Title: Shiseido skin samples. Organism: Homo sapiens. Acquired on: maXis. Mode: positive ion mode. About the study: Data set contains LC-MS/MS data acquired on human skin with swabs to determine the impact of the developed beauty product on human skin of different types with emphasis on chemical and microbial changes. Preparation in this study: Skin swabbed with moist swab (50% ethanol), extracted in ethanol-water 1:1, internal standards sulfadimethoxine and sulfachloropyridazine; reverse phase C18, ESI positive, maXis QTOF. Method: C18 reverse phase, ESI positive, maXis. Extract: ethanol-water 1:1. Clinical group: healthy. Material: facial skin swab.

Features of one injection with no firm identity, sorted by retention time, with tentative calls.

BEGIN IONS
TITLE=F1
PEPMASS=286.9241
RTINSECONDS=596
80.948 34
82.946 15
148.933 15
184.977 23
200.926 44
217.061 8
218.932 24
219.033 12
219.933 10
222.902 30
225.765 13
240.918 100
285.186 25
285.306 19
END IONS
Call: Reads as inorganic or metal-containing ion. A better scan would help confirm this.

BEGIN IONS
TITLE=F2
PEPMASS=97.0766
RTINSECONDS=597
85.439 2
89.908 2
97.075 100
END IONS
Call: Tentative composition C5H9N2+. May be an in-source fragment.

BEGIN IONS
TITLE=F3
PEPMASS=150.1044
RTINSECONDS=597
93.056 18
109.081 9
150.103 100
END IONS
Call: Tentative composition C8H12N3+. A better scan would help confirm this.

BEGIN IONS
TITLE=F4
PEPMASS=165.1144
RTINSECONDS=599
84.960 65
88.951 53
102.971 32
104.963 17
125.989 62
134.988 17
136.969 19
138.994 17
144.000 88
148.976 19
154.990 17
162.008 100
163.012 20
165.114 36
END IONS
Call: Tentative composition C8H13N4+. A better scan would help confirm this. Much of the strong signal is not assigned to this ion.

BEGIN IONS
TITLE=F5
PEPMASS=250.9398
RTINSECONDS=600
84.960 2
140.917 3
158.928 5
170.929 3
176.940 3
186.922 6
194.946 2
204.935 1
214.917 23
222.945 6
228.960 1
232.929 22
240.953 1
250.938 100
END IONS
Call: Reads as inorganic or metal-containing ion.

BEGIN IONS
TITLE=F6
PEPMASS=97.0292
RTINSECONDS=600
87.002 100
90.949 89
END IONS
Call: Tentative composition C5H5O2+. A better scan would help confirm this.
